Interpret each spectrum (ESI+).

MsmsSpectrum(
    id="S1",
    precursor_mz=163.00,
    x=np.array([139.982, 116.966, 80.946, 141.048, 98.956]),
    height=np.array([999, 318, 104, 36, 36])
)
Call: Likely inorganic or metal-containing ion. Confidence 0.80. RT 2.5 min.

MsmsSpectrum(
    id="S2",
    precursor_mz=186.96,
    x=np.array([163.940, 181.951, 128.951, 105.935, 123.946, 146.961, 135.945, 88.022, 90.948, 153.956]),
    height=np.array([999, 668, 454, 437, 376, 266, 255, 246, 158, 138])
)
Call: Likely inorganic or metal-containing ion. Confidence 0.80. RT 2.5 min.

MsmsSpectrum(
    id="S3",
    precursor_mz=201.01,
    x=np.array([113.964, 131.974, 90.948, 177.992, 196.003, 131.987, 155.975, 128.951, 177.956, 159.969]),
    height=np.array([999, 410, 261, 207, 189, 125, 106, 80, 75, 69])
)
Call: Likely inorganic or metal-containing ion. Confidence 0.80. RT 2.1 min.

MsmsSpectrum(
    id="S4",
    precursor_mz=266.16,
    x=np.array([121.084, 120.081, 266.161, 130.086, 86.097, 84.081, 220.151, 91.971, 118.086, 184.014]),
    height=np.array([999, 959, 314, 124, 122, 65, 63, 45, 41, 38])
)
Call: Small ions: 86.097 C5H12N+, 84.081 C5H10N+. RT 2.5 min.

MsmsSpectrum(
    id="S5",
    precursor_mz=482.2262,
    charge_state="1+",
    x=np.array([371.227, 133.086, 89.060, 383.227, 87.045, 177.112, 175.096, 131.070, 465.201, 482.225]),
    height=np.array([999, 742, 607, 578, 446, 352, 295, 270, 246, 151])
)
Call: Small ions: 89.060 C4H9O2+, 87.045 C4H7O2+. Commonly read as 89.060 (polyethylene glycol unit), though other structures fit. RT 2.6 min.

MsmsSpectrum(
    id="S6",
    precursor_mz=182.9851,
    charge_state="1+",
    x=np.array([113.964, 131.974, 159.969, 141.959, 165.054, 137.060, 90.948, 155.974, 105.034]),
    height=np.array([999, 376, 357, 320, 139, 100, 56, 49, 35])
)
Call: Likely inorganic or metal-containing ion. Confidence 0.80. RT 2.3 min.

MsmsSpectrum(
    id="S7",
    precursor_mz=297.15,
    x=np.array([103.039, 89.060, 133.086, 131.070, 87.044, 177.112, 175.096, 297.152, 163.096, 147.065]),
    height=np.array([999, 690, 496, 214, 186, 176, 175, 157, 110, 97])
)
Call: Probably not a sample metabolite as such: magnesium adduct ion, MgC10H24N3O4Na+. Confidence 0.57. RT 2.2 min.

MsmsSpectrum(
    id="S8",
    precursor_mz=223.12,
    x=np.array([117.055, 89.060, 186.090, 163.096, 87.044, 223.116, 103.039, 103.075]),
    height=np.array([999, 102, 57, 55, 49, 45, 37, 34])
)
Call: Small ions: 89.060 C4H9O2+. RT 2.3 min.

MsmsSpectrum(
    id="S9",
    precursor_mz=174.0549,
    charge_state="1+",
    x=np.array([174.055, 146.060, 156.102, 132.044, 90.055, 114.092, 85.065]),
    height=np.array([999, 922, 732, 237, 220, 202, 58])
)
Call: Unknown. RT 2.3 min.

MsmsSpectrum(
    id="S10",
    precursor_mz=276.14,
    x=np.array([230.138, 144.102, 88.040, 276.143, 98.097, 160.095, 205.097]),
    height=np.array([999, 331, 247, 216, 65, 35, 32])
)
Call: Small ions: 98.097 C6H12N+. RT 2.5 min.

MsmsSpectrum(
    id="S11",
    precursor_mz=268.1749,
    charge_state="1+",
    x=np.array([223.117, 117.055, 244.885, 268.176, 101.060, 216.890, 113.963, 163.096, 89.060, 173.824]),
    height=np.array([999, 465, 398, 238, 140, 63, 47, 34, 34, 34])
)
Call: Unassigned. RT 2.3 min.

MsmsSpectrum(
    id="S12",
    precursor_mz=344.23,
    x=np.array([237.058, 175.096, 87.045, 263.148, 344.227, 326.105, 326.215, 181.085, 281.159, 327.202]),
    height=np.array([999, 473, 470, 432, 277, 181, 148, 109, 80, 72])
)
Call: Small ions: 87.045 C4H7O2+. RT 2.1 min.

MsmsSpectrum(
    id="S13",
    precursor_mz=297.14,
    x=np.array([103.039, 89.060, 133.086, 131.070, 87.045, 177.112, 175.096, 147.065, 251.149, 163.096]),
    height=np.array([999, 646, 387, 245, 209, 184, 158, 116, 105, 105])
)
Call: Small ions: 89.060 C4H9O2+, 87.045 C4H7O2+. Commonly read as 89.060 (polyethylene glycol unit), though other structures fit. RT 2.5 min.

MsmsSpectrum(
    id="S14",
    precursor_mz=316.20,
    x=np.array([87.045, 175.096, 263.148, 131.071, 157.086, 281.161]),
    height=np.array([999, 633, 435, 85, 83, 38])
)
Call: Small ions: 87.045 C4H7O2+. RT 2.1 min.

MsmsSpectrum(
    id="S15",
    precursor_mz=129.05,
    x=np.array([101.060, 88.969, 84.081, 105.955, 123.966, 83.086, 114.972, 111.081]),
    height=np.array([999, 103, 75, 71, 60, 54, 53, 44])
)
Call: Unassigned. RT 2.3 min.

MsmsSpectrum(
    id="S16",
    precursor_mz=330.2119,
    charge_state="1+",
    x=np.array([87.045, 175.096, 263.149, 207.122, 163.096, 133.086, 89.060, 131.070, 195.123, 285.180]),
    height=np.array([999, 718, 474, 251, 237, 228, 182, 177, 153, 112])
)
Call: Small ions: 89.060 C4H9O2+, 87.045 C4H7O2+. Commonly read as 89.060 (polyethylene glycol unit), though other structures fit. RT 2.7 min.

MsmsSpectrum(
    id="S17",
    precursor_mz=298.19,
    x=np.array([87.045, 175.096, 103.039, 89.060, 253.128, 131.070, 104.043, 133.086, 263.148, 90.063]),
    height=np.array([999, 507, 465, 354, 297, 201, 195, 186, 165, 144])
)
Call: Small ions: 89.060 C4H9O2+, 87.045 C4H7O2+. Commonly read as 89.060 (polyethylene glycol unit), though other structures fit. RT 2.3 min.

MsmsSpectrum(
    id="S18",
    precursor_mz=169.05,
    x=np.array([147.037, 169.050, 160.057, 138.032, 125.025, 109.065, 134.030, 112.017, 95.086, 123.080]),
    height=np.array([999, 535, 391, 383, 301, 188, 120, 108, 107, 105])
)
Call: Unknown. RT 2.4 min.

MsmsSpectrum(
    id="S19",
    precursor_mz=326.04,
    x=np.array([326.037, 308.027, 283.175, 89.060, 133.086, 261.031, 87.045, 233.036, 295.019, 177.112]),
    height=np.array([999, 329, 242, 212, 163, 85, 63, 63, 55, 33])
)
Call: Small ions: 89.060 C4H9O2+, 87.045 C4H7O2+. Commonly read as 89.060 (polyethylene glycol unit), though other structures fit. RT 2.4 min.

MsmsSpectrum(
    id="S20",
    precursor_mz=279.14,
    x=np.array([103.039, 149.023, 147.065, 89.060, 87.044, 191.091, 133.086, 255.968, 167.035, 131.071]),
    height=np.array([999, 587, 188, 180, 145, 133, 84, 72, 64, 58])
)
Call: Small ions: 89.060 C4H9O2+, 87.044 C4H7O2+. Commonly read as 89.060 (polyethylene glycol unit), though other structures fit. RT 2.3 min.

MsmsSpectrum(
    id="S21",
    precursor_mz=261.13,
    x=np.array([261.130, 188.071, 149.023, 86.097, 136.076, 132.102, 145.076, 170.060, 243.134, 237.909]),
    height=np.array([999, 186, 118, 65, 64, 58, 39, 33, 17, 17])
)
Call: No annotation. RT 2.4 min.

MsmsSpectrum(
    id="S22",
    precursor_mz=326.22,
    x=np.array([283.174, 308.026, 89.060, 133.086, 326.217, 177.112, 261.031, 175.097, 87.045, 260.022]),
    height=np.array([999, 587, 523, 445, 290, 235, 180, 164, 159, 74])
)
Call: Small ions: 89.060 C4H9O2+, 87.045 C4H7O2+. Commonly read as 89.060 (polyethylene glycol unit), though other structures fit. RT 2.4 min.

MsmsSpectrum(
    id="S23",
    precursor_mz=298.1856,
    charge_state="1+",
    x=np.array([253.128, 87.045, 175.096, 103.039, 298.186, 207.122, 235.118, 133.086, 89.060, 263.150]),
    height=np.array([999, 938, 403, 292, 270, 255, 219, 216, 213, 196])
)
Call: Small ions: 89.060 C4H9O2+, 87.045 C4H7O2+. Commonly read as 89.060 (polyethylene glycol unit), though other structures fit. RT 2.2 min.

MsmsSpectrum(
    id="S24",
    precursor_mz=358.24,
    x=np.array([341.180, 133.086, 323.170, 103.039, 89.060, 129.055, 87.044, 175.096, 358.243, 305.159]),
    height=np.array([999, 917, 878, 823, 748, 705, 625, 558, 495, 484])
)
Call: Small ions: 103.039 C4H7O3+, 89.060 C4H9O2+, 87.044 C4H7O2+. Commonly read as 89.060 (polyethylene glycol unit), though other structures fit. RT 2.6 min.

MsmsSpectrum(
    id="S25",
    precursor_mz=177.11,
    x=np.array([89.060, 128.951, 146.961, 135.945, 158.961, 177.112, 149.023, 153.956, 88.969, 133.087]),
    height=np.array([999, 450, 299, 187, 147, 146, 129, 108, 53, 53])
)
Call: Possibly a dimer of the ion at 89.060. RT 2.4 min.

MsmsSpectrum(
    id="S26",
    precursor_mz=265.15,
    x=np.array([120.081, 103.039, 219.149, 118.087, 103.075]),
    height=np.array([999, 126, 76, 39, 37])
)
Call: Small ions: 120.081 C8H10N+. Commonly read as 120.081 (phenylalanine immonium), though other structures fit. RT 2.6 min.

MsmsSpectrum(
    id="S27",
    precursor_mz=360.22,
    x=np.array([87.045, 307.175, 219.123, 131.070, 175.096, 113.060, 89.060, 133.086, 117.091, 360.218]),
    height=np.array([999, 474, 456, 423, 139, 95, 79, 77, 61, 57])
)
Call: Small ions: 117.091 C6H13O2+, 89.060 C4H9O2+, 87.045 C4H7O2+. RT 2.6 min.

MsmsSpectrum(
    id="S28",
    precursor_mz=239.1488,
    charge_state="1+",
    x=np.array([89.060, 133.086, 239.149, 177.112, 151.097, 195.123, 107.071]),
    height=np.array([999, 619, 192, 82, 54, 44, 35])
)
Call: Small ions: 89.060 C4H9O2+. Commonly read as 89.060 (polyethylene glycol unit), though other structures fit. RT 2.3 min.

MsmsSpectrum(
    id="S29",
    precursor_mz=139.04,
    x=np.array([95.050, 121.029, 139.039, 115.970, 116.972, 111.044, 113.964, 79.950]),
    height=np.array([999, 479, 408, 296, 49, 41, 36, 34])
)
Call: Small ions: 95.050 C6H7O+. RT 2.3 min.

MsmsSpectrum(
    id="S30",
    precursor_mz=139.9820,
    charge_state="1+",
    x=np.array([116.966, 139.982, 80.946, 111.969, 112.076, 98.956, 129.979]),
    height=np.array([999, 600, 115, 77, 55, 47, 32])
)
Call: Likely inorganic or metal-containing ion. Confidence 0.80. RT 2.6 min.

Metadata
Organism or sample type: Homo sapiens
Instrument: Q Exactive
Sample metadata: method: Q Exactive; material: feces
Study: AMG SeedGrant
